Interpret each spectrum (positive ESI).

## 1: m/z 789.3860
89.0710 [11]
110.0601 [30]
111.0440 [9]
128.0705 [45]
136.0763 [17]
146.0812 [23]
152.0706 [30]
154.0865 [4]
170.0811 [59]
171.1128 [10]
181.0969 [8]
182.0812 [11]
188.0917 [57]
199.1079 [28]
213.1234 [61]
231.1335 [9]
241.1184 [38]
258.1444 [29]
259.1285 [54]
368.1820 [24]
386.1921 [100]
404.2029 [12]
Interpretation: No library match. Formula: undetermined. Fragments with one fitting formula: 171.1128 C8H15N2O2+, 170.0811 C8H12NO3+, 152.0706 C8H10NO2+, 146.0812 C6H12NO3+, 136.0763 C8H10NO+, 128.0705 C6H10NO2+, 111.0440 C6H7O2+, 110.0601 C6H8NO+, 89.0710 C3H9N2O+. Commonly read as 136.0763 (tyrosine immonium), though other structures fit. Observed at 2.4 min.

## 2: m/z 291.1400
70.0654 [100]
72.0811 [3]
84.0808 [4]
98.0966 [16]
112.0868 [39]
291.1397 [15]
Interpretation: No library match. Formula: undetermined. Fragments with one fitting formula: 112.0868 C5H10N3+, 70.0654 C4H8N+. Commonly read as 70.0654 (proline immonium), though other structures fit. Observed at 2.4 min.

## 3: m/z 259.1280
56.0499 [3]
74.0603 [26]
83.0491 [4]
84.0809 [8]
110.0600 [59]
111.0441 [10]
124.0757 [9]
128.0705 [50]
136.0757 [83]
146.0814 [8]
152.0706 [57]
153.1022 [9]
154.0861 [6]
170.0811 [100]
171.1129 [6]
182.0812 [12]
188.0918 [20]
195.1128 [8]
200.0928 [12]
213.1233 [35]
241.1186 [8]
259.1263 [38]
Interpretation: Ion C11H19N2O5+, likely [M+H]+ of C11H18N2O5; structure open. Observed at 2.4 min.
Peaks: 74.0603: C3H8NO+; 84.0809: C5H10N+; 110.0600: C6H8NO+; 111.0441: C6H7O2+; 124.0757: C7H10NO+; 128.0705: C6H10NO2+; 136.0757: C8H10NO+; 146.0814: C6H12NO3+; 152.0706: C8H10NO2+; 153.1022: C8H13N2O+; 154.0861: C8H12NO2+; 170.0811: C8H12NO3+; 171.1129: C8H15N2O2+; 182.0812: C9H12NO3+; 188.0918: C8H14NO4+; 195.1128: C10H15N2O2+; 200.0928: C9H14NO4+; 213.1233: C10H17N2O3+; 241.1186: C11H17N2O4+; 259.1263: C11H19N2O5+ precursor

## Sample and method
Species: Mus musculus
MS platform: Q Exactive
Latitude and longitude as deposited: 40.10 N, 107.25 W
Setting: chronic disruption of rhythms
Strain: C57BL/6N
Time: day -1
Material: feces
Method: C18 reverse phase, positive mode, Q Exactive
Treatment: vehicle (borate-buffered saline)
Social defeat: SHC
Project: ONR Primary - Stool
